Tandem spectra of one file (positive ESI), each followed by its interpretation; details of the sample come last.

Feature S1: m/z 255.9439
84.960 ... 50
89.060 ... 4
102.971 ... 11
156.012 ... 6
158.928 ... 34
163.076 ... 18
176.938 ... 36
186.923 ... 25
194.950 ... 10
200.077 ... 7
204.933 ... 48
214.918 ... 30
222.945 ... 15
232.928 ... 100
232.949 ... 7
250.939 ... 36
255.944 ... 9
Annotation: Likely inorganic or metal-containing ion. Observed at 7.5 min.

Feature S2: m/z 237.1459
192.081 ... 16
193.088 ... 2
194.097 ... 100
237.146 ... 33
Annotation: The ion is C12H22NaO3+. This ion alone may not settle the call. Some main peaks are unassigned, so the spectrum may be mixed. Observed at 7.8 min.

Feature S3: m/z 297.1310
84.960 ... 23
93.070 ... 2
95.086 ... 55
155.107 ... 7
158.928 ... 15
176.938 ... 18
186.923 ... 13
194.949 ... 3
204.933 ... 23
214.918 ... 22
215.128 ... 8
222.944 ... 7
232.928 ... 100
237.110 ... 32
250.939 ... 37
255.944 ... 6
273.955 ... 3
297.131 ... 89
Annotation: Ion C13H22NaO6+, likely [M+Na]+ of C13H22O6; structure open. Some main peaks are unassigned, so the spectrum may be mixed. Observed at 7.9 min.

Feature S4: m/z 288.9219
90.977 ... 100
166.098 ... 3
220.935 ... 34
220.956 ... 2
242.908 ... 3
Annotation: Likely inorganic or metal-containing ion. Observed at 8.1 min.

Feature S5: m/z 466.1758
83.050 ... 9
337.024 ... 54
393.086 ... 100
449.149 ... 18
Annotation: Tentative composition C19H34NO8P2+. This ion alone may not settle the call. Observed at 8.3 min.
Peaks:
  83.050 = C5H7O+
  337.024 = C11H15O8P2+ (C8H19N lost)
  393.086 = C15H23O8P2+ (C4H11N lost)
  449.149 = C19H31O8P2+ (NH3 lost)

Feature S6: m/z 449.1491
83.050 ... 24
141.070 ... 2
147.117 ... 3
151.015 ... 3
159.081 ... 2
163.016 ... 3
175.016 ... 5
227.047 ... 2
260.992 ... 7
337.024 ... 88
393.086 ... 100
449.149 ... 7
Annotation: [M+H]+ of C19H30O8P2; best candidate, uncertain: CC(C)(C)c1ccc(OP2(=O)OCC3(COP(=O)(O)OC3)CO2)c(C(C)(C)C)c1. Observed at 8.4 min.
Peaks:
  83.050 = C5H7O+
  175.016 = C6H8O4P+
  337.024 = C11H15O8P2+ (C8H16 lost)
  393.086 = C15H23O8P2+ (C4H8 lost)
  449.149 = precursor
Chance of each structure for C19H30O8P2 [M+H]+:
  CC(C)(C)c1ccc(OP2(=O)OCC3(COP(=O)(O)OC3)CO2)c(C(C)(C)C)c1 (51%)
  none of these (49%)

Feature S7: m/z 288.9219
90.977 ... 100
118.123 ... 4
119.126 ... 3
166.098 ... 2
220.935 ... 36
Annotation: Likely inorganic or metal-containing ion. This scan alone may not settle the call. Observed at 8.9 min.

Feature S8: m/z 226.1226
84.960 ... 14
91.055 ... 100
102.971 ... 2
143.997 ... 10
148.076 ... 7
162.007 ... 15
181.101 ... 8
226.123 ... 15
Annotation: Tentative composition C15H16NO+. Observed at 9.0 min.
Peaks:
  91.055 = C7H7+ (C8H9NO lost)
  148.076 = C9H10NO+ (C6H6 lost)
  181.101 = C14H13+ (CH3NO lost)
  226.123 = precursor

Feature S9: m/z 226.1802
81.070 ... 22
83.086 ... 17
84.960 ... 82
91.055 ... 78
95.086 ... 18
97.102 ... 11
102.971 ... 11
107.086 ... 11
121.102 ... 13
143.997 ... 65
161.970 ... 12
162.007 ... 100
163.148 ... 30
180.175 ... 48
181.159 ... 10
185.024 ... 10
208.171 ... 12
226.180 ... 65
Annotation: Tentative composition C13H24NO2+. Observed at 9.1 min.

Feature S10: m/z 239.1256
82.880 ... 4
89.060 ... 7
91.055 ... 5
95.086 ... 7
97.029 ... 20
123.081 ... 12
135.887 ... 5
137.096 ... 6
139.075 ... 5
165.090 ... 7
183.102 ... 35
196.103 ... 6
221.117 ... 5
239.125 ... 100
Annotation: Ion C11H20NaO4+, likely [M+Na]+ of C11H20O4; structure open. Observed at 9.2 min.
Peaks:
  89.060 = C4H9O2+ (C7H11NaO2 lost)
  91.055 = C7H7+ (C4H13NaO4 lost)
  95.086 = C7H11+ (C4H9NaO4 lost)
  97.029 = C5H5O2+ (C6H15NaO2 lost)
  123.081 = C8H11O+ (C3H9NaO3 lost)
  137.096 = C9H13O+ (C2H7NaO3 lost)
  139.075 = C8H11O2+ (C3H9NaO2 lost)
  183.102 = C10H15O3+ (CH5NaO lost)
  239.125 = precursor

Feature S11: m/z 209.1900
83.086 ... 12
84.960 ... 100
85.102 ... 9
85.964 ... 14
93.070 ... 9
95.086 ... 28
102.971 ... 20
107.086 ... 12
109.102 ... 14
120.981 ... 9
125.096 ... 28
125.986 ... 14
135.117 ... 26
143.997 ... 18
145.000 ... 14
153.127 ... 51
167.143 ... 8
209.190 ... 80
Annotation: The ion is C14H25O+. Observed at 9.4 min.

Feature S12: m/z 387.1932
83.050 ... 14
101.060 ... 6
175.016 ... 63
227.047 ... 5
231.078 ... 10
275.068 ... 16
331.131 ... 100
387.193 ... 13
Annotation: Tentative composition C21H27N2O5+. Observed at 9.5 min.
Peaks:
  83.050 = C5H7O+
  101.060 = C5H9O2+
  227.047 = C12H7N2O3+ (C9H20O2 lost)
  275.068 = C13H11N2O5+ (C8H16 lost)
  331.131 = C17H19N2O5+ (C4H8 lost)
  387.193 = precursor

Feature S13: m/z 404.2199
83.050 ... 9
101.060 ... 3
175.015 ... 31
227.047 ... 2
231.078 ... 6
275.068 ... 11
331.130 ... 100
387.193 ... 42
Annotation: Likely metal adduct ion. Observed at 9.5 min.

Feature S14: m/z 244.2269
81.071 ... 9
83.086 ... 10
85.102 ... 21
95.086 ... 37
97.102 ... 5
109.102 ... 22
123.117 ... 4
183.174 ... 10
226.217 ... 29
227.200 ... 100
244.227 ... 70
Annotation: Tentatively N-lauroylethanolamine, CCCCCCCCCCCC(=O)NCCO or a related isomer (C14H29NO2, [M+H]+). Class: Organonitrogen compounds. Observed at 9.8 min.
Peaks:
  81.071 = C6H9+ (C8H21NO2 lost)
  83.086 = C6H11+ (C8H19NO2 lost)
  85.102 = C6H13+ (C8H17NO2 lost)
  95.086 = C7H11+ (C7H19NO2 lost)
  97.102 = C7H13+ (C7H17NO2 lost)
  109.102 = C8H13+ (C6H17NO2 lost)
  183.174 = C12H23O+ (C2H7NO lost)
  226.217 = C14H28NO+ (H2O lost)
  227.200 = C14H27O2+ (NH3 lost)
  244.227 = precursor
Chance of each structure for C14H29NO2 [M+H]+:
  N-lauroylethanolamine, CCCCCCCCCCCC(=O)NCCO (52%)
  N-(3-hydroxypropyl)undecanamide, CCCCCCCCCCC(=O)NCCCO (11%)
  2-aminoethyl dodecanoate, CCCCCCCCCCCC(=O)OCCN (5%)
  none of these (32%)

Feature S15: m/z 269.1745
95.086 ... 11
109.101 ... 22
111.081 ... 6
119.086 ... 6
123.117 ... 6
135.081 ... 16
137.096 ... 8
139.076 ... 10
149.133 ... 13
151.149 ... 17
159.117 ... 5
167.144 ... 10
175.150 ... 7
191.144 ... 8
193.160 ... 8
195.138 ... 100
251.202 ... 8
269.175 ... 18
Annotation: Ion C15H25O4+, likely [M+H]+ of C15H24O4; structure open. Observed at 9.8 min.
Peaks:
  95.086 = C7H11+ (C8H14O4 lost)
  109.101 = C8H13+ (C7H12O4 lost)
  111.081 = C7H11O+ (C8H14O3 lost)
  119.086 = C9H11+ (C6H14O4 lost)
  123.117 = C9H15+ (C6H10O4 lost)
  135.081 = C9H11O+ (C6H14O3 lost)
  137.096 = C9H13O+ (C6H12O3 lost)
  139.076 = C8H11O2+ (C7H14O2 lost)
  149.133 = C11H17+ (C4H8O4 lost)
  151.149 = C11H19+ (C4H6O4 lost)
  159.117 = C12H15+ (C3H10O4 lost)
  167.144 = C11H19O+ (C4H6O3 lost)
  175.150 = C13H19+ (C2H6O4 lost)
  191.144 = C13H19O+ (C2H6O3 lost)
  193.160 = C13H21O+ (C2H4O3 lost)
  195.138 = C12H19O2+ (C3H6O2 lost)
  269.175 = precursor

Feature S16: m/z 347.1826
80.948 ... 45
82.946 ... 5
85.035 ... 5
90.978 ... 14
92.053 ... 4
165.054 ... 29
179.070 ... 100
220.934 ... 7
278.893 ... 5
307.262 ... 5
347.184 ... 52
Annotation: Ion C18H28NaO5+, likely [M+Na]+ of C18H28O5; structure open. This ion alone may not settle the call. Observed at 9.9 min.
Peaks:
  165.054 = C9H9O3+ (C9H19NaO2 lost)
  179.070 = C10H11O3+ (C8H17NaO2 lost)
  347.184 = precursor

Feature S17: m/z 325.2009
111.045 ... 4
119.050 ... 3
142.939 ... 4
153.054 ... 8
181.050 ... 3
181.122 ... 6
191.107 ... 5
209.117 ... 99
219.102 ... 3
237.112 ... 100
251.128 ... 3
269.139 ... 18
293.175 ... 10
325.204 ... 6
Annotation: Ion C18H29O5+, likely [M+H]+ of C18H28O5; structure open. Observed at 10.1 min.
Peaks:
  111.045 = C6H7O2+
  153.054 = C8H9O3+ (C10H20O2 lost)
  181.122 = C11H17O2+ (C7H12O3 lost)
  191.107 = C12H15O2+ (C6H14O3 lost)
  209.117 = C12H17O3+ (C6H12O2 lost)
  237.112 = C13H17O4+ (C5H12O lost)
  269.139 = C14H21O5+ (C4H8 lost)
  293.175 = C17H25O4+ (CH4O lost)
  325.204 = precursor

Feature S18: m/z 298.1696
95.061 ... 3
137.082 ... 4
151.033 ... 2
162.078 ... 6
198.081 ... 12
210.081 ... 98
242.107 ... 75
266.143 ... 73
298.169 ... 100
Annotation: Precursor loses CH4O to 266.143, C4H8 to 242.107. Observed at 10.1 min.

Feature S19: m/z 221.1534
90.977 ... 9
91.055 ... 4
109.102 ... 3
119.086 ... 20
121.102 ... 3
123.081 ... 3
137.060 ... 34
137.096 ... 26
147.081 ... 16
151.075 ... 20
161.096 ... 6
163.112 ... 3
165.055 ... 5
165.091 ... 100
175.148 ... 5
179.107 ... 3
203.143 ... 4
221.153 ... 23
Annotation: [M+H]+ of C14H20O2; best candidate, uncertain: 2,6-Di-tert-butyl-1,4-benzoquinone, CC(C)(C)C1=CC(=O)C=C(C(C)(C)C)C1=O. Observed at 10.2 min.
Peaks:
  91.055 = C7H7+ (C7H14O2 lost)
  119.086 = C9H11+ (C5H10O2 lost)
  137.060 = C8H9O2+ (C6H12 lost)
  137.096 = C9H13O+ (C5H8O lost)
  147.081 = C10H11O+ (C4H10O lost)
  151.075 = C9H11O2+ (C5H10 lost)
  161.096 = C11H13O+ (C3H8O lost)
  165.091 = C10H13O2+ (C4H8 lost)
  175.148 = C13H19+ (CH2O2 lost)
  221.153 = precursor
Chance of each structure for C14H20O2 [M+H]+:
  2,6-Di-tert-butyl-1,4-benzoquinone, CC(C)(C)C1=CC(=O)C=C(C(C)(C)C)C1=O (63%)
  CC(C)(C)C1=CC(=O)C(C(C)(C)C)=CC1=O (7%)
  2,2,5,7,8-Pentamethyl-6-chromanol, Cc1c(C)c2c(c(C)c1O)CCC(C)(C)O2 (6%)
  2,6-di(butan-2-yl)cyclohexa-2,5-diene-1,4-dione, CCC(C)C1=CC(=O)C=C(C(C)CC)C1=O (4%)
  none of these (20%)

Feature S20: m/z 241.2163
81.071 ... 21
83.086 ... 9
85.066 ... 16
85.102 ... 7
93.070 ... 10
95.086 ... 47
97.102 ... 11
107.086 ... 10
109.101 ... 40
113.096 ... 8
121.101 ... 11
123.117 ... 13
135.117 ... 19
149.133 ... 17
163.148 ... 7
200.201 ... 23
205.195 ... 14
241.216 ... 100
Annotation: Ion C15H29O2+, likely [M+H]+ of C15H28O2; structure open. Observed at 10.4 min.
Peaks:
  81.071 = C6H9+ (C9H20O2 lost)
  83.086 = C6H11+ (C9H18O2 lost)
  85.066 = C5H9O+ (C10H20O lost)
  85.102 = C6H13+ (C9H16O2 lost)
  93.070 = C7H9+ (C8H20O2 lost)
  95.086 = C7H11+ (C8H18O2 lost)
  97.102 = C7H13+ (C8H16O2 lost)
  107.086 = C8H11+ (C7H18O2 lost)
  109.101 = C8H13+ (C7H16O2 lost)
  113.096 = C7H13O+ (C8H16O lost)
  121.101 = C9H13+ (C6H16O2 lost)
  123.117 = C9H15+ (C6H14O2 lost)
  163.148 = C12H19+ (C3H10O2 lost)
  205.195 = C15H25+ (2 H2O lost)
  241.216 = precursor

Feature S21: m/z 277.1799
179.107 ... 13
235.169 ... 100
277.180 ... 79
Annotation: Ion C17H25O3+, likely [M+H]+ of C17H24O3; structure open. Observed at 10.4 min.
Peaks:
  179.107 = C11H15O2+ (C6H10O lost)
  235.169 = C15H23O2+ (C2H2O lost)
  277.180 = precursor
Chance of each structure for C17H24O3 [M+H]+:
  (3,6-ditert-butyl-2-formylphenyl) acetate, CC(=O)Oc1c(C(C)(C)C)ccc(C(C)(C)C)c1C=O (9%)
  (2,6-ditert-butyl-4-formylphenyl) acetate, CC(=O)Oc1c(C(C)(C)C)cc(C=O)cc1C(C)(C)C (4%)
  CC(=O)OC=C1C=C(C(C)(C)C)C(=O)C(C(C)(C)C)=C1 (3%)
  none of these (84%)

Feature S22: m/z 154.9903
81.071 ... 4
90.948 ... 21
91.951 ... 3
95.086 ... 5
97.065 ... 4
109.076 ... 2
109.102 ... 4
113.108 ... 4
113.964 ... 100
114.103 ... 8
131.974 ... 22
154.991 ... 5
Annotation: Likely iron adduct ion: FeC4H7N2O+. Observed at 10.4 min.

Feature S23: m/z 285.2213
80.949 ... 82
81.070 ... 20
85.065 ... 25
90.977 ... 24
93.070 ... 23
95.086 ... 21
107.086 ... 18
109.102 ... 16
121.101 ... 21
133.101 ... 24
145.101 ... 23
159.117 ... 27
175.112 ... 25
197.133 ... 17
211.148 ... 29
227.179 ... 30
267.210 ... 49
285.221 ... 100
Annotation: The ion is C20H29O+. Observed at 10.5 min.
Peaks:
  81.070 = C6H9+
  85.065 = C5H9O+
  93.070 = C7H9+ (C13H20O lost)
  95.086 = C7H11+ (C13H18O lost)
  107.086 = C8H11+ (C12H18O lost)
  109.102 = C8H13+ (C12H16O lost)
  121.101 = C9H13+ (C11H16O lost)
  133.101 = C10H13+ (C10H16O lost)
  145.101 = C11H13+ (C9H16O lost)
  159.117 = C12H15+ (C8H14O lost)
  175.112 = C12H15O+ (C8H14 lost)
  197.133 = C15H17+ (C5H12O lost)
  211.148 = C16H19+ (C4H10O lost)
  227.179 = C17H23+ (C3H6O lost)
  285.221 = precursor

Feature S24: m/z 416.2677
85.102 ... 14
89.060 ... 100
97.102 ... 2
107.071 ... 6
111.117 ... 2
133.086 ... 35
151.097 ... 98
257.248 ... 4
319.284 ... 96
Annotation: [M+NH4]+ of C18H38O7S; probably 2-[2-(2-dodecoxyethoxy)ethoxy]ethyl hydrogen sulfate, CCCCCCCCCCCCOCCOCCOCCOS(=O)(=O)O or a near isomer. Class: Organic sulfuric acids and derivatives. Observed at 10.6 min.
Peaks:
  85.102 = C6H13+
  89.060 = C4H9O2+
  107.071 = C4H11O3+
  133.086 = C6H13O3+
  151.097 = C6H15O4+
  257.248 = C16H33O2+ (C2H9NO5S lost)
  319.284 = C18H39O4+ (H3NO3S lost)
Chance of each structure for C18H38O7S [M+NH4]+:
  2-[2-(2-dodecoxyethoxy)ethoxy]ethyl hydrogen sulfate, CCCCCCCCCCCCOCCOCCOCCOS(=O)(=O)O (70%)
  none of these (30%)

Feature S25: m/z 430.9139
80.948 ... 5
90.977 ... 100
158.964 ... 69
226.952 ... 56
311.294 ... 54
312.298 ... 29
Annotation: Likely salt cluster ion: C6H6O12Na7+. Observed at 10.6 min.

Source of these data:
MS platform: Q Exactive
Study design: Twenty-five common xenobiotics were spiked at several amounts into coastal seawater and stored at pH 2 or pH 7 for 20 h. Samples were then extracted on PPL resin to test extraction efficiency and possible hydrolytic degradation.
Run type: standard
Material: 25 xenobiotic standards
Project: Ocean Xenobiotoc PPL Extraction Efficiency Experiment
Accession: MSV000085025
